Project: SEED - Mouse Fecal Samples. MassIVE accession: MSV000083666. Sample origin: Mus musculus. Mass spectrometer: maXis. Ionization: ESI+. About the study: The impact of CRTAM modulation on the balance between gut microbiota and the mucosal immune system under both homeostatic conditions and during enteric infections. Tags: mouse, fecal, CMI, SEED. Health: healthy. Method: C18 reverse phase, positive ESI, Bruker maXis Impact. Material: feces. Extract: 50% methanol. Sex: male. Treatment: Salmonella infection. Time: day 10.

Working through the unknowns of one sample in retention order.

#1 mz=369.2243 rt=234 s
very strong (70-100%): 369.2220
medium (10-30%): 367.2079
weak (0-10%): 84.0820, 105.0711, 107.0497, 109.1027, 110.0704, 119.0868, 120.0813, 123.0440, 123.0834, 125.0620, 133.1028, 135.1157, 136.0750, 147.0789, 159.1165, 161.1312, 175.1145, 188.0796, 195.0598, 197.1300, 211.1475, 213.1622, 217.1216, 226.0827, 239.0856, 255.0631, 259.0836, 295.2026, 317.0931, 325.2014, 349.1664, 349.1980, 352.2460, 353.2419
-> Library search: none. No formula scored well. Fragments with one fitting formula: 133.1028 C10H13+, 120.0813 C8H10N+, 119.0868 C9H11+, 109.1027 C8H13+, 105.0711 C8H9+, 84.0820 C5H10N+.

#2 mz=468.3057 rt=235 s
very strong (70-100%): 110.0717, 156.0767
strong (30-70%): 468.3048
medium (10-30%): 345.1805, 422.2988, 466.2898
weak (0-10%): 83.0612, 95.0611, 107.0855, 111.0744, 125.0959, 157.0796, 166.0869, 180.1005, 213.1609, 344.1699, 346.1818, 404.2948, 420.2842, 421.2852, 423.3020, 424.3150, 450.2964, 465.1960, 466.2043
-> Ion C24H42N3O6+, likely [M+H]+ of C24H41N3O6; structure open. A better scan would help confirm this. Estimated probability 0.78.
Fragment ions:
- 468.3048 = C24H42N3O6+ (precursor)
- 420.2842 = C23H38N3O4+ (loss of CH4O2)
- 156.0767 = C6H10N3O2+
- 110.0717 = C5H8N3+

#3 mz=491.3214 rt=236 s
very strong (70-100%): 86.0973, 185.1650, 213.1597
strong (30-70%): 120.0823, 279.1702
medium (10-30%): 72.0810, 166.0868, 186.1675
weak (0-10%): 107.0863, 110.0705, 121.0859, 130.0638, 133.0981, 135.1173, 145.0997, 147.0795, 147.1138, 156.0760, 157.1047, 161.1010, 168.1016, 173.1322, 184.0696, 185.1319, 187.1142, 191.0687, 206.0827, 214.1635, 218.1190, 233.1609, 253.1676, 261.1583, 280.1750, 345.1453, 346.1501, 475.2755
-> [M+H]+ of C26H42N4O5; a weak lead is CC(C)CC(N)C(=O)NC(CC(C)C)C(=O)NC(C(=O)NC(Cc1ccccc1)C(=O)O)C(C)C or something close to it. Class: Polypeptides. Estimated probability 0.52.
Fragment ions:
- 279.1702 = C15H23N2O3+
- 253.1676 = C12H21N4O2+
- 233.1609 = C9H21N4O3+
- 218.1190 = C13H16NO2+
- 213.1597 = C11H21N2O2+
- 206.0827 = C11H12NO3+
- 185.1650 = C10H21N2O+
- 185.1319 = C14H17+
- 173.1322 = C13H17+
- 168.1016 = C9H14NO2+
- 166.0868 = C9H12NO2+
- 156.0760 = C6H10N3O2+
- 147.1138 = C6H15N2O2+
- 135.1173 = C10H15+
- 133.0981 = C5H13N2O2+
- 120.0823 = C8H10N+
- 110.0705 = C5H8N3+
- 107.0863 = C8H11+
- 86.0973 = C5H12N+
- 72.0810 = C4H10N+

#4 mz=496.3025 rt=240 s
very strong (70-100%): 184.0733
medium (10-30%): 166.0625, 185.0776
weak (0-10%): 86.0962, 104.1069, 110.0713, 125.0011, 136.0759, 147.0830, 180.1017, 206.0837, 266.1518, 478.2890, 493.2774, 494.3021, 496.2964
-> Probably PC 15:0, C23H46NO8P, as [M+H]+. Estimated probability 0.78.
Fragment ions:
- 266.1518 = C11H25NO4P+
- 184.0733 = C5H15NO4P+
- 180.1017 = C10H14NO2+
- 166.0625 = C5H13NO3P+
- 125.0011 = C2H6O4P+
- 104.1069 = C5H14NO+
- 86.0962 = C5H12N+

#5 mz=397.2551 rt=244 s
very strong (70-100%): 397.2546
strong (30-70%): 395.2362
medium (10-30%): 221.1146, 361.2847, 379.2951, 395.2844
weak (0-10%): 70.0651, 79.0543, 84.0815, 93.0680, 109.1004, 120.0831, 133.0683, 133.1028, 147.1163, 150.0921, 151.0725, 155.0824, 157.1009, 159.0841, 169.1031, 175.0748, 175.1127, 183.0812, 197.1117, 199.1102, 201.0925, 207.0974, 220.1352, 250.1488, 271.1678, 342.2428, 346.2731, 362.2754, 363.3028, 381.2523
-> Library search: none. No formula scored well. Fragments with one fitting formula: 133.1028 C10H13+, 84.0815 C5H10N+, 79.0543 C6H7+, 70.0651 C4H8N+.

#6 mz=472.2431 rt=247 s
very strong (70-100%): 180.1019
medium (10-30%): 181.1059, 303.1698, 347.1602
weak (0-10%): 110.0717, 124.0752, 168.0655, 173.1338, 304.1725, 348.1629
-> Ion formula probably C25H34N3O6+. A better scan would help confirm this. Estimated probability 0.75.
Fragment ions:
- 347.1602 = C18H23N2O5+
- 303.1698 = C17H23N2O3+
- 180.1019 = C10H14NO2+
- 168.0655 = C8H10NO3+
- 124.0752 = C7H10NO+

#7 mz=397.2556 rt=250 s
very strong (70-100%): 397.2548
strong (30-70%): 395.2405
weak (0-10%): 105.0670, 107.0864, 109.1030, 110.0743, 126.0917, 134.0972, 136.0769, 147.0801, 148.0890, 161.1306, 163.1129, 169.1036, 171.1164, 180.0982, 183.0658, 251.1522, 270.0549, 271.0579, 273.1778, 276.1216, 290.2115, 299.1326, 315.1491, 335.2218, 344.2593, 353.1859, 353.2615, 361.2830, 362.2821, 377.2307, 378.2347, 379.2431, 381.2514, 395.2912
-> Ion formula probably C20H38NaO6+.

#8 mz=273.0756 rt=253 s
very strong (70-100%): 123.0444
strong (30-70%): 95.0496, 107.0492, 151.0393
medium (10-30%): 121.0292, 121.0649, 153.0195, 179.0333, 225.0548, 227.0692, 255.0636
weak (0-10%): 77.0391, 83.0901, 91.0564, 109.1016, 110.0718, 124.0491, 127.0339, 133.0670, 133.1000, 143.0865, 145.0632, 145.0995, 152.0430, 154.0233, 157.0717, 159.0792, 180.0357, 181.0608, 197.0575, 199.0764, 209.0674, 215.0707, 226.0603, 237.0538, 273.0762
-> [M+H]+ of C15H12O5; best candidate, uncertain: BIDD:ER0071, O=C1c2c(O)cc(O)cc2OCC1c1ccc(O)cc1. Estimated probability 0.50.
Fragment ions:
- 273.0762 = C15H13O5+ (precursor)
- 237.0538 = C15H9O3+ (loss of 2 H2O)
- 227.0692 = C14H11O3+ (loss of CH2O2)
- 225.0548 = C14H9O3+ (loss of CH4O2)
- 199.0764 = C13H11O2+ (loss of C2H2O3)
- 179.0333 = C9H7O4+ (loss of C6H6O)
- 153.0195 = C7H5O4+
- 151.0393 = C8H7O3+
- 143.0865 = C11H11+
- 123.0444 = C7H7O2+
- 121.0649 = C8H9O+
- 121.0292 = C7H5O2+
- 107.0492 = C7H7O+
- 95.0496 = C6H7O+
- 77.0391 = C6H5+
Possible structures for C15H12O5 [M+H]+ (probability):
- 0.50 BIDD:ER0071, O=C1c2c(O)cc(O)cc2OCC1c1ccc(O)cc1
- 0.18 6-Hydroxydihydrodaidzein, O=C1c2cc(O)c(O)cc2OCC1c1ccc(O)cc1
- 0.05 8-Hydroxydihydrodaidzein, O=C1c2ccc(O)c(O)c2OCC1c1ccc(O)cc1
- 0.04 7,8-dihydroxy-3-(4-hydroxyphenyl)-3,4-dihydrochromen-2-one, O=C1Oc2c(ccc(O)c2O)CC1c1ccc(O)cc1
- 0.23 something else

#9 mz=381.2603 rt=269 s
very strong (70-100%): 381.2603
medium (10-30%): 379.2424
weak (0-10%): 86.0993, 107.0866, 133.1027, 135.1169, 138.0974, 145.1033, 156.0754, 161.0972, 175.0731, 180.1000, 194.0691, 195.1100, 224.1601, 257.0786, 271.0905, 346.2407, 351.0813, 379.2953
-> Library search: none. No formula scored well. Fragments with one fitting formula: 135.1169 C10H15+, 133.1027 C10H13+, 107.0866 C8H11+.

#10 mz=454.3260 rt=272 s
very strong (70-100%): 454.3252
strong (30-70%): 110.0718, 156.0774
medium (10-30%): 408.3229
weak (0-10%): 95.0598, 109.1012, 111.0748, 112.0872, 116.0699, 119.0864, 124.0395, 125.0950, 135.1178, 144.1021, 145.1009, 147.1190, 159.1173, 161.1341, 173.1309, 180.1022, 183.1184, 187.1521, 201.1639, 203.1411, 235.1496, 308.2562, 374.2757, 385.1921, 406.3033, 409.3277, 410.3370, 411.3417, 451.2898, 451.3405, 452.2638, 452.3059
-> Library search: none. Candidate ion formulas, none certain: C24H44N3O5+ (score 0.57, explains 76%). The first would be C24H43N3O5 as [M+H]+. Under C24H44N3O5+: fragments: 410.3370 C23H44N3O3+, 408.3229 C23H42N3O3+, 308.2562 C14H34N3O4+, 235.1496 C18H19+, 203.1411 C9H19N2O3+, 201.1639 C15H21+, 183.1184 C14H15+, 180.1022 C10H14NO2+, 161.1341 C12H17+, 159.1173 C12H15+, 156.0774 C6H10N3O2+, 145.1009 C11H13+, 144.1021 C7H14NO2+, 135.1178 C10H15+, 124.0395 C6H6NO2+, 119.0864 C9H11+, 116.0699 C5H10NO2+, 112.0872 C5H10N3+, 110.0718 C5H8N3+, 109.1012 C8H13+, 95.0598 C5H7N2+. Precursor loses CH2O2 to 408.3229.

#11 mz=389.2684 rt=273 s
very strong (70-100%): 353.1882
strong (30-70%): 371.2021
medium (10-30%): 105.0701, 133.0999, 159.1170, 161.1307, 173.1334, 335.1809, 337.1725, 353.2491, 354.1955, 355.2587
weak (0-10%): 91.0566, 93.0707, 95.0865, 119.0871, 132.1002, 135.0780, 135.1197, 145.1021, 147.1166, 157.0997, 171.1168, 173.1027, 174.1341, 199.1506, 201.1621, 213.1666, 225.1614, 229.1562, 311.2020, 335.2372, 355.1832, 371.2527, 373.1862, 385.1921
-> Ion formula C24H37O4+; adduct and structure open. Some main peaks are unassigned, so the spectrum may be mixed.

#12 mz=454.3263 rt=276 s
very strong (70-100%): 454.3263
strong (30-70%): 110.0722, 156.0771
medium (10-30%): 308.2610, 408.3216, 409.3241, 452.3098
weak (0-10%): 81.0711, 95.0588, 109.1022, 112.0868, 119.0868, 123.1168, 131.0870, 144.1035, 145.0979, 147.1186, 149.1266, 157.0736, 159.1122, 161.1317, 171.1167, 173.1326, 175.1484, 185.1295, 187.1483, 191.1424, 201.1634, 202.1587, 219.1388, 288.1906, 303.0505, 309.2658, 406.3153, 410.3388, 451.2818
-> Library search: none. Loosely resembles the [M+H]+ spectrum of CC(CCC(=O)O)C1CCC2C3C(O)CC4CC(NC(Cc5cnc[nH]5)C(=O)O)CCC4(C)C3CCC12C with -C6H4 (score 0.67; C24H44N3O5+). Candidate ion formulas, none certain: C24H44N3O5+ (score 0.76, explains 77%). The first would be C24H43N3O5 as [M+H]+. Under C24H44N3O5+: assigned ions: 410.3388 C23H44N3O3+, 408.3216 C23H42N3O3+, 308.2610 C19H34NO2+, 288.1906 C13H26N3O4+, 219.1388 C14H19O2+, 202.1587 C14H20N+, 201.1634 C15H21+, 187.1483 C14H19+, 185.1295 C9H17N2O2+, 175.1484 C13H19+, 173.1326 C13H17+, 171.1167 C13H15+, 159.1122 C7H15N2O2+, 156.0771 C6H10N3O2+, 147.1186 C11H15+, 145.0979 C6H13N2O2+, 144.1035 C7H14NO2+, 131.0870 C10H11+, 123.1168 C9H15+, 119.0868 C9H11+, 112.0868 C5H10N3+, 110.0722 C5H8N3+, 109.1022 C8H13+, 81.0711 C6H9+. Precursor loses CO2 to 410.3388, CH2O2 to 408.3216.

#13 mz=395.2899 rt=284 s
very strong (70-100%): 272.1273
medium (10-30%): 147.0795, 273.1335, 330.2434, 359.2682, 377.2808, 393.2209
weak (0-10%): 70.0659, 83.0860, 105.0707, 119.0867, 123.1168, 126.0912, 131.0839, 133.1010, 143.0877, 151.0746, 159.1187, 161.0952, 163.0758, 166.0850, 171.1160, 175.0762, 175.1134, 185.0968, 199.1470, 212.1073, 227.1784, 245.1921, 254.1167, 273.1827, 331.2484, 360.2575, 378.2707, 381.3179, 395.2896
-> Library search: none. No formula scored well. Precursor loses H2O to 377.2808, 2 H2O to 359.2682. Fragments with one fitting formula: 70.0659 C4H8N+.

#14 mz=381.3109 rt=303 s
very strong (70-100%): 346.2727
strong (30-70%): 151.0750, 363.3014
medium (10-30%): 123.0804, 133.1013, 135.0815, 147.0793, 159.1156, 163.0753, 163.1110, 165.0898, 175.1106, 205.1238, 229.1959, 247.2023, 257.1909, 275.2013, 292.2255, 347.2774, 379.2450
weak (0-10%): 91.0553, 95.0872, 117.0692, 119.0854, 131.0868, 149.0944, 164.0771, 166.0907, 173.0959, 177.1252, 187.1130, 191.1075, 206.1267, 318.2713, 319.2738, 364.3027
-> Ion formula probably C22H41N2O3+. Estimated probability 0.55.
Fragment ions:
- 363.3014 = C22H39N2O2+ (loss of H2O)
- 346.2727 = C22H36NO2+ (loss of H2O + NH3)
- 319.2738 = C20H35N2O+ (loss of C2H6O2)
- 247.2023 = C12H27N2O3+
- 205.1238 = C13H17O2+
- 191.1075 = C12H15O2+
- 187.1130 = C13H15O+
- 177.1252 = C7H17N2O3+
- 173.0959 = C12H13O+
- 163.1110 = C11H15O+
- 163.0753 = C10H11O2+
- 151.0750 = C9H11O2+
- 135.0815 = C9H11O+
- 133.1013 = C10H13+
- 131.0868 = C10H11+
- 123.0804 = C8H11O+
- 119.0854 = C9H11+
- 117.0692 = C9H9+
- 91.0553 = C7H7+

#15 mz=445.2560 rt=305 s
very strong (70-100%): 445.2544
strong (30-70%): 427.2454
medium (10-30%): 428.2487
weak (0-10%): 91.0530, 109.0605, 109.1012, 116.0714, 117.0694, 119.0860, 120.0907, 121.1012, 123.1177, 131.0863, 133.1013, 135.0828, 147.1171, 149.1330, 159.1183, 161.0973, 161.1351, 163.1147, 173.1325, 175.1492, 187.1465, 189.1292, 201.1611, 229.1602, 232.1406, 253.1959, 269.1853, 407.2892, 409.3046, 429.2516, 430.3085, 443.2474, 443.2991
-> Ion C24H38NaO6+, likely [M+Na]+ of C24H38O6; structure open. Estimated probability 0.73.
Fragment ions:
- 427.2454 = C24H36NaO5+ (loss of H2O)
- 147.1171 = C11H15+
- 131.0863 = C10H11+
- 119.0860 = C9H11+
- 109.1012 = C8H13+

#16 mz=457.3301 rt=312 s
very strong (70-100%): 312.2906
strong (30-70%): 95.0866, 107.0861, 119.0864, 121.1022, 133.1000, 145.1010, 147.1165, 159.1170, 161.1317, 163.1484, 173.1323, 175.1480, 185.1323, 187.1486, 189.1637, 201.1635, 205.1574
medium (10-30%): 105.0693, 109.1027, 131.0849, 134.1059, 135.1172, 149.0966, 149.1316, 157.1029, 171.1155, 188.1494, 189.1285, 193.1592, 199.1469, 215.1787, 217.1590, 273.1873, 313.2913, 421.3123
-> Ion formula C29H45O4+; adduct and structure open. Estimated probability 1.00.
Fragment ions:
- 421.3123 = C29H41O2+ (loss of 2 H2O)
- 273.1873 = C18H25O2+
- 217.1590 = C15H21O+
- 215.1787 = C16H23+
- 201.1635 = C15H21+
- 193.1592 = C13H21O+
- 189.1637 = C14H21+
- 189.1285 = C13H17O+
- 187.1486 = C14H19+
- 185.1323 = C14H17+
- 175.1480 = C13H19+
- 173.1323 = C13H17+
- 163.1484 = C12H19+
- 161.1317 = C12H17+
- 159.1170 = C12H15+
- 157.1029 = C12H13+
- 149.0966 = C10H13O+
- 147.1165 = C11H15+
- 145.1010 = C11H13+
- 135.1172 = C10H15+
- 131.0849 = C10H11+
- 121.1022 = C9H13+
- 119.0864 = C9H11+
- 109.1027 = C8H13+
- 107.0861 = C8H11+
- 105.0693 = C8H9+
- 95.0866 = C7H11+
Possible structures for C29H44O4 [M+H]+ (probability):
- 0.09 30-Norhederagenin, C=C1CCC2(C(=O)O)CCC3(C)C(=CCC4C5(C)CCC(O)C(C)(CO)C5CCC43C)C2C1
- 0.08 CC(C)=CCCC1=C2C(CC3(C)C2CC(O)C2C4(C)CCC(O)C(C)C4CCC23C)OC1=O
- 0.83 something else
